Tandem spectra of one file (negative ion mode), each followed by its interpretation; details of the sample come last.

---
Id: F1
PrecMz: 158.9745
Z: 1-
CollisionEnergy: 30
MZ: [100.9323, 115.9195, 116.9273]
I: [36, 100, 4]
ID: Likely inorganic or metal-containing ion. Estimated probability 0.80. Elutes at 3.6 min.

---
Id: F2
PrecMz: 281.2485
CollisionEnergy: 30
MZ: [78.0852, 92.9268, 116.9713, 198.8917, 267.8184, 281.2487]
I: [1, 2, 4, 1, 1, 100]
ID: Likely inorganic or metal-containing ion. A better scan would help confirm this. Estimated probability 0.78. Elutes at 3.5 min.

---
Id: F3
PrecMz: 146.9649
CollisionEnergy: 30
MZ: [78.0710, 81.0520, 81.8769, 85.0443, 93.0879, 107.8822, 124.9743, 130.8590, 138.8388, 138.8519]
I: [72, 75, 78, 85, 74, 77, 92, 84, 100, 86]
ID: Likely inorganic or metal-containing ion. Estimated probability 0.65. Elutes at 3.5 min.

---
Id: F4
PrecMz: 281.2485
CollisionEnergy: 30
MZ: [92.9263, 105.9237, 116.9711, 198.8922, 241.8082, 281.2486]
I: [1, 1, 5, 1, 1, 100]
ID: Likely inorganic or metal-containing ion. A better scan would help confirm this. Estimated probability 0.78. Elutes at 3.5 min.

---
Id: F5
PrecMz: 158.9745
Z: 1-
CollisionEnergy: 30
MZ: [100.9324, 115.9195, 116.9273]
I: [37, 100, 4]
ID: Likely inorganic or metal-containing ion. Estimated probability 0.80. Elutes at 3.5 min.

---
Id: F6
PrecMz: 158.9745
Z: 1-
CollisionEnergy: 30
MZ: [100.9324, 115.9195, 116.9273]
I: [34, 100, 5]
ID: Likely inorganic or metal-containing ion. Estimated probability 0.80. Elutes at 3.5 min.

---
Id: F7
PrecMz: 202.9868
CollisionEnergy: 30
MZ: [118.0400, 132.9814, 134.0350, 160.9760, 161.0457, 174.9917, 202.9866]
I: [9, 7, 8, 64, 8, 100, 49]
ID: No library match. Formula candidates: C6H4ClN2O4- (score 0.30, explains 71%). Neutral losses: CO to 174.9917, C2H2O to 160.9760. Elutes at 3.5 min.

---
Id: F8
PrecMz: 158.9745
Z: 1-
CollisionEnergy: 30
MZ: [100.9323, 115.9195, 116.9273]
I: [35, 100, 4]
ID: Likely inorganic or metal-containing ion. Estimated probability 0.80. Elutes at 3.4 min.

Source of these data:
Species: Homo sapiens
Instrument: Thermo Q Exactive HF hybrid Orbitrap
Study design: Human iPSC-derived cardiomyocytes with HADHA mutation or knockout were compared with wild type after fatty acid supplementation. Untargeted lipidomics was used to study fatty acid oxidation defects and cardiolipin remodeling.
Mass range: lowmz
Time: 6 days
Treatment: fatty acid supplementation
Material: iPSC-derived cardiomyocytes
Genotype: HADHA mutant
Method: reversed phase C18, negative mode
Project: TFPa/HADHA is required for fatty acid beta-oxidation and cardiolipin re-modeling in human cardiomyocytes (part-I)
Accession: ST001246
